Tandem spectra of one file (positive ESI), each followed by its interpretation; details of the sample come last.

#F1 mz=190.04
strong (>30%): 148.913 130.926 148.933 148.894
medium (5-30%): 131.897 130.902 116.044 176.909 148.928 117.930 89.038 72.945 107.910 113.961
Likely inorganic or metal-containing ion. A better scan would help confirm this. Observed at 5.8 min.

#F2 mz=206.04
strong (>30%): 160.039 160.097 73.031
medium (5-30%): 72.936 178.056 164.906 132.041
Likely siloxane background ion. A better scan would help confirm this. Observed at 5.8 min.

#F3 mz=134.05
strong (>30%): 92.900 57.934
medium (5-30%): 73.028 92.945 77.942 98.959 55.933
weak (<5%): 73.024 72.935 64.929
Likely inorganic or metal-containing ion. A better scan would help confirm this. Observed at 5.8 min.

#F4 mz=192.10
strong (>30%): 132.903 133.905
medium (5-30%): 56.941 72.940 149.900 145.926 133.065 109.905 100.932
Likely inorganic or metal-containing ion. Observed at 5.8 min.

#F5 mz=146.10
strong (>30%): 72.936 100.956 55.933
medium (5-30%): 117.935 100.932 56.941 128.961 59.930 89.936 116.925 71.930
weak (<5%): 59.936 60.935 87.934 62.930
Likely inorganic or metal-containing ion. Observed at 5.8 min.

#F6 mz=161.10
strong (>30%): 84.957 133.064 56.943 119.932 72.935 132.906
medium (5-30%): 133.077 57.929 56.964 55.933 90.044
Likely inorganic or metal-containing ion. A better scan would help confirm this. Observed at 5.8 min.

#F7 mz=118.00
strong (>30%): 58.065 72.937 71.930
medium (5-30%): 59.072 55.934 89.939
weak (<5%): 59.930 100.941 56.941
Likely inorganic or metal-containing ion. Observed at 5.9 min.

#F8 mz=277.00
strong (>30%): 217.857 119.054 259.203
Likely inorganic or metal-containing ion. A better scan would help confirm this. Observed at 5.9 min.

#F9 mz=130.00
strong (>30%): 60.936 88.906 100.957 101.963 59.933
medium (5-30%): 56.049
Likely inorganic or metal-containing ion. Observed at 5.9 min.

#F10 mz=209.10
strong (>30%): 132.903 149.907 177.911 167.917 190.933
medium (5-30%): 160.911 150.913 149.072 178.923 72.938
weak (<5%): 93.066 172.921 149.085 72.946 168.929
Likely inorganic or metal-containing ion. Observed at 5.9 min.

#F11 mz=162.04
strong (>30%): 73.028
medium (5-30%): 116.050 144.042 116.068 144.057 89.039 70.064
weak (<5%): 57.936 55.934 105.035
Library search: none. Formula: undetermined. Observed at 5.9 min.

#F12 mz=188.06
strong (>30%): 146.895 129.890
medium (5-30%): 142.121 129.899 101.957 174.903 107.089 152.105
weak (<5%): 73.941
Likely inorganic or metal-containing ion. Observed at 5.9 min.

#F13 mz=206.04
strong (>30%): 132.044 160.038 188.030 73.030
Likely siloxane background ion. A better scan would help confirm this. Observed at 5.9 min.

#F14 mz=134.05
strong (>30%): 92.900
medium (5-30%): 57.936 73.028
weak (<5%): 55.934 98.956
Likely inorganic or metal-containing ion. Observed at 5.9 min.

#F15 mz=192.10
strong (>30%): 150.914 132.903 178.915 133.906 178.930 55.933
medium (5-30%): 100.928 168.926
Likely inorganic or metal-containing ion. Observed at 5.9 min.

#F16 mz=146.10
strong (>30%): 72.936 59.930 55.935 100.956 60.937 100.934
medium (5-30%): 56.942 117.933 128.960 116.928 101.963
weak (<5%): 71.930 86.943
Likely inorganic or metal-containing ion. Observed at 5.9 min.

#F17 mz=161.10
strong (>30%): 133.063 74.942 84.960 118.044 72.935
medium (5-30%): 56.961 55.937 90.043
Likely inorganic or metal-containing ion. A better scan would help confirm this. Observed at 5.9 min.

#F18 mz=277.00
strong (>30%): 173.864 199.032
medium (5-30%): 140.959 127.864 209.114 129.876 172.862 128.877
Likely inorganic or metal-containing ion. A better scan would help confirm this. Observed at 5.9 min.

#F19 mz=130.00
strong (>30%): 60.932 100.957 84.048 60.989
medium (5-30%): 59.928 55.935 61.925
Likely inorganic or metal-containing ion. A better scan would help confirm this. The spectrum may be mixed. Observed at 5.9 min.

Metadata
Acquired on: ABI Sciex 5600 TripleTOF
Preparation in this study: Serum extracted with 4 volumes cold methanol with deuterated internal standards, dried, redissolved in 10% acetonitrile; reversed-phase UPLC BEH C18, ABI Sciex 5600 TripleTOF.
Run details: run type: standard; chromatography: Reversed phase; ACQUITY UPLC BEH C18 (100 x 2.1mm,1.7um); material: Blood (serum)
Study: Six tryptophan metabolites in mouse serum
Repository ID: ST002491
